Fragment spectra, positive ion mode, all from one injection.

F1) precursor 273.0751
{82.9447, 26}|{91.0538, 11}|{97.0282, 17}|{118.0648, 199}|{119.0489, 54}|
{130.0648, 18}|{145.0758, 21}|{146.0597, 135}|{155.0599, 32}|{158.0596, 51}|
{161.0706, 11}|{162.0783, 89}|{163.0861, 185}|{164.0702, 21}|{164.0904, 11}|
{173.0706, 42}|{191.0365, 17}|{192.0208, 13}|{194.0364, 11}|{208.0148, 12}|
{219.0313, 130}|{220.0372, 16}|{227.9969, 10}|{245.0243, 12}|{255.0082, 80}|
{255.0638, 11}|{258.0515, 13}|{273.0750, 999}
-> Likely calcium adduct ion: CaC9H17N2O5+. Retention time: 73 s.

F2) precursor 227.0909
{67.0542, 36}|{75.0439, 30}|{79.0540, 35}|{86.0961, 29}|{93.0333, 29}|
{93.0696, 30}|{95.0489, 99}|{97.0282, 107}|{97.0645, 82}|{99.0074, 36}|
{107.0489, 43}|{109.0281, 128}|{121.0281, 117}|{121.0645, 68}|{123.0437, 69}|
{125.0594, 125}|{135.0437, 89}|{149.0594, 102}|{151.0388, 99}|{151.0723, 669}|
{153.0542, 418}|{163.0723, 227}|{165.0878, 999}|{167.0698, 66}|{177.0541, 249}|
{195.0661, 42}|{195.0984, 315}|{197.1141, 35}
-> C11H15O5+; most likely C11H14O5 as [M+H]+. No structure assigned. Much of the strong signal is not assigned to this ion. Retention time: 74 s.

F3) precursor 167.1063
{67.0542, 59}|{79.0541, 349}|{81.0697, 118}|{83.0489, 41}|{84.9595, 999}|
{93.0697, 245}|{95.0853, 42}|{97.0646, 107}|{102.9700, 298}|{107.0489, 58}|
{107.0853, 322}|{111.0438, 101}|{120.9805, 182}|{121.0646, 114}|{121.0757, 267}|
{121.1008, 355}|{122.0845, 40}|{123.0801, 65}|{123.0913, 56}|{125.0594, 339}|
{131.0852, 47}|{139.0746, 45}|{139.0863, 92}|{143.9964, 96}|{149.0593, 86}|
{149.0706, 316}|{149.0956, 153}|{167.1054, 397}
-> C10H15O2+; most likely C10H14O2 as [M+H]+. No structure assigned. Retention time: 75 s.
Candidates for C10H14O2 [M+H]+, with the chance of each: Perillic acid, C=C(C)C1CC=C(C(=O)O)CC1, p=0.20; myrtenic acid, CC1(C)C2CC=C(C(=O)O)C1C2, p=0.06; something else, p=0.74
Fragment ions: 67.0542 C5H7+; 79.0541 C6H7+ (loss of C4H8O2); 81.0697 C6H9+ (loss of C4H6O2); 83.0489 C5H7O+ (loss of C5H8O); 93.0697 C7H9+ (loss of C3H6O2); 95.0853 C7H11+ (loss of C3H4O2); 97.0646 C6H9O+ (loss of C4H6O); 107.0489 C7H7O+ (loss of C3H8O); 107.0853 C8H11+ (loss of C2H4O2); 111.0438 C6H7O2+ (loss of C4H8); 121.0646 C8H9O+ (loss of C2H6O); 121.1008 C9H13+ (loss of CH2O2); 123.0801 C8H11O+ (loss of C2H4O); 125.0594 C7H9O2+ (loss of C3H6); 131.0852 C10H11+ (loss of 2 H2O); 139.0746 C8H11O2+ (loss of C2H4); 149.0956 C10H13O+ (loss of H2O); 167.1054 precursor

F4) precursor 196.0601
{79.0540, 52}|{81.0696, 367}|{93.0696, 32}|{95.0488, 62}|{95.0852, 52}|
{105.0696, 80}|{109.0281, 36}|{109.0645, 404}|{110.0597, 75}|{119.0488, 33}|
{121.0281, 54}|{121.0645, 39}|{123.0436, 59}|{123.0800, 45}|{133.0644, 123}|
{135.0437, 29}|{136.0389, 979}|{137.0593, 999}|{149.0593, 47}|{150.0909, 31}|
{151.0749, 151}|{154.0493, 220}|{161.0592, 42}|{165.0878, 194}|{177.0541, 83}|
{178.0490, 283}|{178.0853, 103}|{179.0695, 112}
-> [M+H]+ of C9H9NO4; a weak lead is N-Acetyl Mesalazine, CC(=O)Nc1ccc(O)c(C(=O)O)c1 or something close to it. Retention time: 75 s.
Candidates for C9H9NO4 [M+H]+, with the chance of each: 4-acetamidosalicylic acid, CC(=O)Nc1ccc(C(=O)O)c(O)c1, p=0.09; N-Acetyl Mesalazine, CC(=O)Nc1ccc(O)c(C(=O)O)c1, p=0.07; 3-Acetamido-4-hydroxybenzoic acid, CC(=O)Nc1cc(C(=O)O)ccc1O, p=0.03; something else, p=0.81
Fragment ions: 79.0540 C6H7+; 81.0696 C6H9+; 95.0488 C6H7O+; 105.0696 C8H9+ (loss of CHNO4); 109.0645 C7H9O+ (loss of C2HNO3); 110.0597 C6H8NO+ (loss of C3H2O3); 121.0281 C7H5O2+ (loss of C2H5NO2); 123.0436 C7H7O2+ (loss of C2H3NO2); 136.0389 C7H6NO2+ (loss of C2H4O2); 137.0593 C8H9O2+ (loss of CHNO2); 154.0493 C7H8NO3+ (loss of C2H2O); 178.0490 C9H8NO3+ (loss of H2O)

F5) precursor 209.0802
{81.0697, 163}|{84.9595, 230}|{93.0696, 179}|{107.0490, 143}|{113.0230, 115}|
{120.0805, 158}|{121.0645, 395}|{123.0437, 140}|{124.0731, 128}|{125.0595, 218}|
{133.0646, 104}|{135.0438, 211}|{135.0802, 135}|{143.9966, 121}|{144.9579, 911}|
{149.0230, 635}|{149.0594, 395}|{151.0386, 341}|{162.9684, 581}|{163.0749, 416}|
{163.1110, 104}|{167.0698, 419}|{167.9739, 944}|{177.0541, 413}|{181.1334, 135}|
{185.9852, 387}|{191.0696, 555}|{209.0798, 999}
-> Precursor loses H2O to 191.0696, CH4O to 177.0541, C2H2O to 167.0698, CH2O2 to 163.0749. Low-mass fragments fit 135.0802 C9H11O+, 125.0595 C7H9O2+, 123.0437 C7H7O2+, 121.0645 C8H9O+, 113.0230 C5H5O3+, 107.0490 C7H7O+, 93.0696 C7H9+, 81.0697 C6H9+. No formula scored well. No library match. Retention time: 76 s.

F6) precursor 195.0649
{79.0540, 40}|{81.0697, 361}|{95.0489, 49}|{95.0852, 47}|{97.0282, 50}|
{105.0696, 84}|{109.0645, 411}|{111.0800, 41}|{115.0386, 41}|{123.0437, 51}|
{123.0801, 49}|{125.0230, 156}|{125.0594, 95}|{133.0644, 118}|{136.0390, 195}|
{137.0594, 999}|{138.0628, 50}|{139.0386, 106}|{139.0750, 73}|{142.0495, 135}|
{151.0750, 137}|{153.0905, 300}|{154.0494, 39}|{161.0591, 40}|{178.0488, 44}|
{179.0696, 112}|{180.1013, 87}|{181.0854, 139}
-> C10H11O4+; most likely C10H10O4 as [M+H]+. No structure assigned. Retention time: 76 s.
Fragment ions: 79.0540 C6H7+; 81.0697 C6H9+; 95.0489 C6H7O+; 95.0852 C7H11+ (loss of C3O4); 97.0282 C5H5O2+ (loss of C5H6O2); 105.0696 C8H9+ (loss of C2H2O4); 109.0645 C7H9O+ (loss of C3H2O3); 111.0800 C7H11O+ (loss of C3O3); 115.0386 C5H7O3+ (loss of C5H4O); 123.0437 C7H7O2+ (loss of C3H4O2); 123.0801 C8H11O+ (loss of C2O3); 125.0230 C6H5O3+ (loss of C4H6O); 125.0594 C7H9O2+ (loss of C3H2O2); 133.0644 C9H9O+ (loss of CH2O3); 137.0594 C8H9O2+ (loss of C2H2O2); 139.0386 C7H7O3+ (loss of C3H4O); 139.0750 C8H11O2+ (loss of C2O2); 151.0750 C9H11O2+ (loss of CO2)

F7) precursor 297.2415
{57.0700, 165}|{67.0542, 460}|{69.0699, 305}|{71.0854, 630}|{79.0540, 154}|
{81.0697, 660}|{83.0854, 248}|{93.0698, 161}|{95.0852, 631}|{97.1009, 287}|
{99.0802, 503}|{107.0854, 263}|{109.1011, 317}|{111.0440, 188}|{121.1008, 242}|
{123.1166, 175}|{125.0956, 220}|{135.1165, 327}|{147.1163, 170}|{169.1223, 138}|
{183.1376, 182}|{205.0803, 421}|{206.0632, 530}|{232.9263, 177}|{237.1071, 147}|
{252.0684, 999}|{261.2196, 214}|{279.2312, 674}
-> Ion formula C18H33O3+; adduct and structure open. Retention time: 77 s.
Fragment ions: 57.0700 C4H9+; 67.0542 C5H7+; 69.0699 C5H9+; 71.0854 C5H11+; 79.0540 C6H7+; 81.0697 C6H9+; 83.0854 C6H11+; 93.0698 C7H9+; 95.0852 C7H11+; 97.1009 C7H13+; 99.0802 C6H11O+; 107.0854 C8H11+; 109.1011 C8H13+; 111.0440 C6H7O2+; 121.1008 C9H13+; 123.1166 C9H15+; 125.0956 C8H13O+; 135.1165 C10H15+; 147.1163 C11H15+; 169.1223 C10H17O2+; 183.1376 C11H19O2+; 261.2196 C18H29O+ (loss of 2 H2O); 279.2312 C18H31O2+ (loss of H2O)

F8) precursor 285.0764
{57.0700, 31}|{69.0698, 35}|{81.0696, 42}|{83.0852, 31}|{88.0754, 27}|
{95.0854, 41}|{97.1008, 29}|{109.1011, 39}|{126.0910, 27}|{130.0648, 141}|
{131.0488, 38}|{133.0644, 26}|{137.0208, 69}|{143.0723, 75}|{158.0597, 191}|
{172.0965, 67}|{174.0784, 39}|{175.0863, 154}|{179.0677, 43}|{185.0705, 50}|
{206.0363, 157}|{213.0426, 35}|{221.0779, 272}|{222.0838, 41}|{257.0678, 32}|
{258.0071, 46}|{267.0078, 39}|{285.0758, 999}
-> Low-mass fragments fit 130.0648 C9H8N+, 126.0910 C7H12NO+, 88.0754 C4H10NO+, 83.0852 C6H11+, 81.0696 C6H9+, 69.0698 C5H9+, 57.0700 C4H9+. No formula scored well. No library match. Retention time: 77 s.

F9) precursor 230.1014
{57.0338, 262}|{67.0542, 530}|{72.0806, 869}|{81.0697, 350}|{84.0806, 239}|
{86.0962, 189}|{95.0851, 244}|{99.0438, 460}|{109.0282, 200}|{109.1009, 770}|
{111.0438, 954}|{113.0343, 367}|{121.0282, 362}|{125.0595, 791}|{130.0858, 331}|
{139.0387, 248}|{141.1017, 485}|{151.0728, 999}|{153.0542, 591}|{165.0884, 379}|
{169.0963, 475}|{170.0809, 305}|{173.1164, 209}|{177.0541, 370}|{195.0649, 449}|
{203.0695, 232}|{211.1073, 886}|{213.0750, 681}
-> Ion formula C10H16NO5+; adduct and structure open. Retention time: 78 s.
Fragment ions: 57.0338 C3H5O+; 67.0542 C5H7+; 81.0697 C6H9+; 95.0851 C7H11+; 99.0438 C5H7O2+; 109.0282 C6H5O2+; 109.1009 C8H13+; 111.0438 C6H7O2+; 121.0282 C7H5O2+; 125.0595 C7H9O2+; 139.0387 C7H7O3+ (loss of C3H9NO2); 153.0542 C8H9O3+ (loss of C2H7NO2); 170.0809 C8H12NO3+ (loss of C2H4O2); 177.0541 C10H9O3+ (loss of 2 H2O + NH3); 195.0649 C10H11O4+ (loss of H2O + NH3); 213.0750 C10H13O5+ (loss of NH3)

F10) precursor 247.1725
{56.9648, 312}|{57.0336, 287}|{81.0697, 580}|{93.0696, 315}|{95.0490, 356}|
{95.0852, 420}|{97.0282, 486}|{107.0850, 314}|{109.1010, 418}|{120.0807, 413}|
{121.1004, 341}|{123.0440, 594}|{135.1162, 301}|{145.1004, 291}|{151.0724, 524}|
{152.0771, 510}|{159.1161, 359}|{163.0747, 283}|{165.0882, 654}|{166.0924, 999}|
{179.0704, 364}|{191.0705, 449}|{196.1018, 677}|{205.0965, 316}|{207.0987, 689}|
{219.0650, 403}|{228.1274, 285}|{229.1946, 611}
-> Tentative composition C12H24NO4+. What was isolated is the M+1 isotope of that ion. Retention time: 78 s.

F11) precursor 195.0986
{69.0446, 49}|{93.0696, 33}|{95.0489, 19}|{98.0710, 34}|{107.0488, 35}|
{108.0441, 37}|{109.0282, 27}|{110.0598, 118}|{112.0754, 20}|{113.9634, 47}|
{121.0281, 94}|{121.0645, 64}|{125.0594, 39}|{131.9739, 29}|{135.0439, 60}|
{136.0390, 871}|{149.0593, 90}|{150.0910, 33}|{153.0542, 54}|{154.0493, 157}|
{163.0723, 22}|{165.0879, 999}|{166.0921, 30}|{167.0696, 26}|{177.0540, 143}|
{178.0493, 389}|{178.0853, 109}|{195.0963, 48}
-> Tentative composition C9H16NaO3+. This scan alone may not settle the call. Much of the strong signal is not assigned to this ion. Retention time: 80 s.

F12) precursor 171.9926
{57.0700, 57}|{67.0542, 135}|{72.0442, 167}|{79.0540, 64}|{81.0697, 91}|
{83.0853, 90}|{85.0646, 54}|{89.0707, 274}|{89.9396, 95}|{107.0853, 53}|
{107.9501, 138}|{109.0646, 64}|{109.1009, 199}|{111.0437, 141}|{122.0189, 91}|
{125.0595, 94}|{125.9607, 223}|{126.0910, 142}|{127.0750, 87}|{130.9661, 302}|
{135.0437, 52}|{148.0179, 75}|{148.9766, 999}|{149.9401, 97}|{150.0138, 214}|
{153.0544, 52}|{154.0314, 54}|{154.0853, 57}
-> Likely inorganic or metal-containing ion. Retention time: 82 s.

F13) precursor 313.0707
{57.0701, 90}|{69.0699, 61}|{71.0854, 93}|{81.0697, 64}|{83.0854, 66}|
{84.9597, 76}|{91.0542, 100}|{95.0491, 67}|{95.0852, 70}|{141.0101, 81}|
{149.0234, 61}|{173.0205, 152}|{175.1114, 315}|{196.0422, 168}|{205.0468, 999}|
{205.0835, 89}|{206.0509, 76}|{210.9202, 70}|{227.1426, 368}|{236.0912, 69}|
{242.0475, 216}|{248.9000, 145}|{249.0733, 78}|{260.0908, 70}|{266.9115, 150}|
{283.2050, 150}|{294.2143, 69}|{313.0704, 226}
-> Tentative composition C12H18NaO6S+. This spectrum alone may not be enough to confirm it. Much of the strong signal is not assigned to this ion. Retention time: 82 s.

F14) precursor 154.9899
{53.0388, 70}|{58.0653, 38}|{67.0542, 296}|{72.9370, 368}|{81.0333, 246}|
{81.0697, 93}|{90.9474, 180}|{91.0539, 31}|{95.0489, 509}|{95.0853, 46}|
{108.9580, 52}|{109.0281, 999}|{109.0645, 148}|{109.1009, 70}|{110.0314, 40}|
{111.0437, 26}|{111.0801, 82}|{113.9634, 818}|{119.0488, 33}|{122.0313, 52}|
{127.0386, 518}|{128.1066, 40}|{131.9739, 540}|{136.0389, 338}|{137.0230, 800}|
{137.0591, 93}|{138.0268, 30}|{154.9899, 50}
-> Likely iron adduct ion: FeC4H7N2O+. Retention time: 83 s.

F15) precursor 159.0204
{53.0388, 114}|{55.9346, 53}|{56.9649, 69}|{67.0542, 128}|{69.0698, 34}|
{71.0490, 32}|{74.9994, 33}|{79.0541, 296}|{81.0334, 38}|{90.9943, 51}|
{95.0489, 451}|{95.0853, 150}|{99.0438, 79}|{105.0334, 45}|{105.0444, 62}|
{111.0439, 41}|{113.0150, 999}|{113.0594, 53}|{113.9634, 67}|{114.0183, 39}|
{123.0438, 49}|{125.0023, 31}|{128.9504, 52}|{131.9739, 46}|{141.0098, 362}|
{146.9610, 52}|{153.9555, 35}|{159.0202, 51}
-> C7H8ClO2+; most likely C7H7ClO2 as [M+H]+. No structure assigned. Retention time: 83 s.
Candidates for C7H7ClO2 [M+H]+, with the chance of each: O=C(O)C=CC=CC=CCl (in silico), p=0.13; something else, p=0.87
Fragment ions: 53.0388 C4H5+; 67.0542 C5H7+ (loss of C2HClO2); 79.0541 C6H7+ (loss of CHClO2); 90.9943 C3H4ClO+ (loss of C4H4O); 95.0489 C6H7O+ (loss of CHClO); 99.0438 C5H7O2+ (loss of C2HCl); 105.0334 C7H5O+ (loss of H3ClO); 111.0439 C6H7O2+ (loss of CHCl); 113.0150 C6H6Cl+ (loss of CH2O2); 123.0438 C7H7O2+ (loss of HCl); 141.0098 C7H6ClO+ (loss of H2O); 159.0202 precursor

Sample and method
Source: Alternaria
Instrument: Q Exactive
Sample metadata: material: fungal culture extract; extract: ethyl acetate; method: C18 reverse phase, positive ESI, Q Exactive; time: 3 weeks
Dataset: Chemical and Genetic Fungal Diversity
Repository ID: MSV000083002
